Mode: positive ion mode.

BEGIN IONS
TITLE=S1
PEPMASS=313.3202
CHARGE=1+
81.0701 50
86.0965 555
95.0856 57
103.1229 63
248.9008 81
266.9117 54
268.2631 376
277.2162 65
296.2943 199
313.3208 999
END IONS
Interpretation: [M+H]+ of C19H40N2O; a weak lead is N-(7-aminoheptyl)dodecanamide, CCCCCCCCCCCC(=O)NCCCCCCCN or something close to it. Retention time: 273 s.
Peak assignments: 313.3208: C19H41N2O+ (precursor); 296.2943: C19H38NO+ loss of NH3; 268.2631: C17H34NO+ loss of C2H7N; 103.1229: C5H15N2+; 95.0856: C7H11+; 86.0965: C5H12N+; 81.0701: C6H9+

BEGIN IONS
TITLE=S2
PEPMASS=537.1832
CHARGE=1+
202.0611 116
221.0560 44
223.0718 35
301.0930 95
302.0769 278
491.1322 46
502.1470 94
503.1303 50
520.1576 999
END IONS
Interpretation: Mass differences fit NH3 to 520.1576. Ranked ion formulas (unconfirmed): C24H33N4O6S2+ 0.35; C23H29N4O11+ 0.29; C26H30N2NaO9+ 0.25. Retention time: 251 s.

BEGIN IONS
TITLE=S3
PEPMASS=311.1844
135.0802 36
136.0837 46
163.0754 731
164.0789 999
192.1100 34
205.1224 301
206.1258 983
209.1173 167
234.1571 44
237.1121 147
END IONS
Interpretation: Composition C17H27O5+; not identified further. A better scan would help confirm this. Much of the strong signal is not assigned to this ion. Retention time: 252 s.

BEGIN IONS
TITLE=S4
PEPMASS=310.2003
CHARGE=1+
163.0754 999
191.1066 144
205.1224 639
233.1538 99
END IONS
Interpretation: Ranked ion formulas (unconfirmed): C17H28NO4+ 0.88. Under C17H28NO4+: peaks explained: 233.1538 C15H21O2+, 205.1224 C13H17O2+, 191.1066 C12H15O2+, 163.0754 C10H11O2+. Retention time: 262 s.

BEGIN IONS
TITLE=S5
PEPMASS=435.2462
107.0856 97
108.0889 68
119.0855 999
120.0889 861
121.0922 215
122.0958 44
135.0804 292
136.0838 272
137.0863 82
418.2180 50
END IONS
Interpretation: Small ions: 135.0804 C9H11O+, 119.0855 C9H11+, 107.0856 C8H11+. Retention time: 270 s.

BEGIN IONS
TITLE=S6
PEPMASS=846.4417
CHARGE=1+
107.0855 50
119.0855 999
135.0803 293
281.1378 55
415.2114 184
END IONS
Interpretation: Best ion formula, uncertain: C48H64NO12+. This ion alone may not settle the call. Retention time: 269 s.
Peak assignments: 415.2114: C24H31O6+; 281.1378: C15H21O5+; 135.0803: C9H11O+; 119.0855: C9H11+; 107.0855: C8H11+

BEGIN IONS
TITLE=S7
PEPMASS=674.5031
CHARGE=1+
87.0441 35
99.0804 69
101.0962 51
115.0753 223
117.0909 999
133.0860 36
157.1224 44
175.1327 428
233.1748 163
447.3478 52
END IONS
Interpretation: [M+NH4]+ of C33H68O12, probably PPG (11), CC(O)COC(C)COC(C)COC(C)COC(C)COC(C)COC(C)COC(C)COC(C)COC(C)COC(C)CO. Class: Organooxygen compounds. Retention time: 274 s.
Candidates for C33H68O12 [M+NH4]+, with the chance of each: 0.71 PPG (11), CC(O)COC(C)COC(C)COC(C)COC(C)COC(C)COC(C)COC(C)COC(C)COC(C)COC(C)CO; 0.29 other
Peak assignments: 233.1748: C12H25O4+; 175.1327: C9H19O3+; 157.1224: C9H17O2+; 117.0909: C6H13O2+; 115.0753: C6H11O2+; 101.0962: C6H13O+; 99.0804: C6H11O+

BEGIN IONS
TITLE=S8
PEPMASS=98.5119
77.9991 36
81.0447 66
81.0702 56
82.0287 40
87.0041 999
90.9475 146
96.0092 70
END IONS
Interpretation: Unknown. Retention time: 261 s.

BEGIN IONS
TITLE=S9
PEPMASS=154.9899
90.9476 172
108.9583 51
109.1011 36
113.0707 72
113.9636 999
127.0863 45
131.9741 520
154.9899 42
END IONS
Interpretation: Reads as inorganic or metal-containing ion. Retention time: 280 s.

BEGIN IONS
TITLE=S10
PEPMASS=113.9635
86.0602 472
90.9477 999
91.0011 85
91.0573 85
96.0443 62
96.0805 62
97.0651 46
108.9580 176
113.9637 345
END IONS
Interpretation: Unknown. Retention time: 263 s.

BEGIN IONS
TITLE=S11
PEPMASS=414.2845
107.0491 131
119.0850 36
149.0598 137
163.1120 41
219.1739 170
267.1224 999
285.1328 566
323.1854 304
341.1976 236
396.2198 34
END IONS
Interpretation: Composition C22H40NO6+; not identified further. Much of the strong signal is not assigned to this ion. Retention time: 257 s.

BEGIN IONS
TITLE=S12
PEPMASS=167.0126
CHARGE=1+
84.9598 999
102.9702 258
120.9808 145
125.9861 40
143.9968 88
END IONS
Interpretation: Reads as inorganic or metal-containing ion. Retention time: 277 s.

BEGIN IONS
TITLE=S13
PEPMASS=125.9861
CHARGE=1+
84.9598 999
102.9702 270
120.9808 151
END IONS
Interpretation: Likely calcium adduct ion: CaC3H4NO2+. Retention time: 260 s.

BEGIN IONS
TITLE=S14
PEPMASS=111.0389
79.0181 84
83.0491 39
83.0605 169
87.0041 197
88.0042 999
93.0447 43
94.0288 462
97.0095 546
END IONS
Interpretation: No confident match or formula. Retention time: 274 s.

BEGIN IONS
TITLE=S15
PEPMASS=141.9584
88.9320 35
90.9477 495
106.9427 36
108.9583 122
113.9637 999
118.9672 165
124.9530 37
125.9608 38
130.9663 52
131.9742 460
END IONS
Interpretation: Reads as inorganic or metal-containing ion. Retention time: 262 s.

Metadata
Species: Homo sapiens
Mass spectrometer: Q Exactive
Sample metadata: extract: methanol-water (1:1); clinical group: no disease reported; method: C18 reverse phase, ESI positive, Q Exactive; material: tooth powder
Title: phase2 1000 teeth
